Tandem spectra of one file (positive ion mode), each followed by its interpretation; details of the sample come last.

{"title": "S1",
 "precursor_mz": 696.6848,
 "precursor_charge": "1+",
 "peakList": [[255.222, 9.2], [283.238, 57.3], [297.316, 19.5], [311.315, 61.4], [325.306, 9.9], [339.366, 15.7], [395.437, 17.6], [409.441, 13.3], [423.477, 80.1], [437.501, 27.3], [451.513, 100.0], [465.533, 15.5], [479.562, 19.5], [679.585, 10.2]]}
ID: Ion formula probably C44H90NO4+. Eluted at 4264 s.

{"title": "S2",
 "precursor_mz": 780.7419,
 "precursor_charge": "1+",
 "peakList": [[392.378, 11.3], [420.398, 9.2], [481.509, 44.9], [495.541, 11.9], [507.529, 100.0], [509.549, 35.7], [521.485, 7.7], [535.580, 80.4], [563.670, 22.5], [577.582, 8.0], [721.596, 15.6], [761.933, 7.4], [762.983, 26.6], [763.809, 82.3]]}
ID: Ion formula probably C49H98NO5+. Eluted at 4260 s.

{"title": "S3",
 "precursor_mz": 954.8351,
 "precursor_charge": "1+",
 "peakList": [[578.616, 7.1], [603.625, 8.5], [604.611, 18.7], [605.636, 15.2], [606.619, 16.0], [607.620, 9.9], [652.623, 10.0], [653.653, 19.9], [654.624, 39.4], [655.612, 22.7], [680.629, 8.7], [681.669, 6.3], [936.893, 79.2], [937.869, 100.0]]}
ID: Ion formula probably C61H110NO6+. What was isolated is the M+2 isotope of that ion. Eluted at 4266 s.

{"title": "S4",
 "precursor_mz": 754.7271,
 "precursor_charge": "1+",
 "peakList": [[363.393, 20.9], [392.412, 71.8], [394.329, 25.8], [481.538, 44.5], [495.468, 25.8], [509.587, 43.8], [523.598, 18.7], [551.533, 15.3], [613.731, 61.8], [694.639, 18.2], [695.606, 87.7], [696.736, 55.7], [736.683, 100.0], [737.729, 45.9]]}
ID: Ion formula probably C47H96NO5+. Eluted at 4267 s.

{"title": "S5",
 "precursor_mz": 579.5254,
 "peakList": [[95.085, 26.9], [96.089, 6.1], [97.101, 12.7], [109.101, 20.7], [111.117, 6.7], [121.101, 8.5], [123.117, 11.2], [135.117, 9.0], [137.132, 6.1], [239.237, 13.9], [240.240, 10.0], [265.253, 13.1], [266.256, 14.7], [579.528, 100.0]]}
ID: Small ions: 137.132 C10H17+, 135.117 C10H15+, 123.117 C9H15+, 121.101 C9H13+, 111.117 C8H15+, 109.101 C8H13+, 97.101 C7H13+, 95.085 C7H11+. No formula scored well. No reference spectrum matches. Eluted at 4275 s.

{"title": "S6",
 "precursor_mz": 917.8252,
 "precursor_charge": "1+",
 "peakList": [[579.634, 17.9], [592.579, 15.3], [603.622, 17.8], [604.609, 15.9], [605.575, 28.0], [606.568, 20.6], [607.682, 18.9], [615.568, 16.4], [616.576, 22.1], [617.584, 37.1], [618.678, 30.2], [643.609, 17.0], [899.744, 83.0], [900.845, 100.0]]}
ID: Ion formula probably C57H109N2O6+. This scan alone may not settle the call. Eluted at 4270 s.

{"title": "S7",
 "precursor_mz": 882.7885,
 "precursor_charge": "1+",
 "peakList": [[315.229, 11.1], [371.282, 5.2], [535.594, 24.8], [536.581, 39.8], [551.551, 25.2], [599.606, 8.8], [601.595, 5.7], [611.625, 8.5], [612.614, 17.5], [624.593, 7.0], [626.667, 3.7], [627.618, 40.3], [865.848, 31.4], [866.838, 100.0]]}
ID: Ion formula probably C57H104NO5+. This scan alone may not settle the call. Eluted at 4259 s.

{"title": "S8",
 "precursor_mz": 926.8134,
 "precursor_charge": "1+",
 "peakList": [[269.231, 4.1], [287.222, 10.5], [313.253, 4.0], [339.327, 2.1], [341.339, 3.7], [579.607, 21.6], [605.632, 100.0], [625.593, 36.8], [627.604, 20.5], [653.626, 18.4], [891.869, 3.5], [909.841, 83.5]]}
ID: Composition C59H108NO6+; not identified further. This scan alone may not settle the call. Eluted at 4276 s.

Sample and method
Sample origin: Homo sapiens
Acquired on: LTQ Orbitrap Velos
Sample: method: lipidomics, positive mode; material: Calu-3 2B4 cells; time: 7 hours; treatment: MERS-CoV delta4b mutant infection
Project: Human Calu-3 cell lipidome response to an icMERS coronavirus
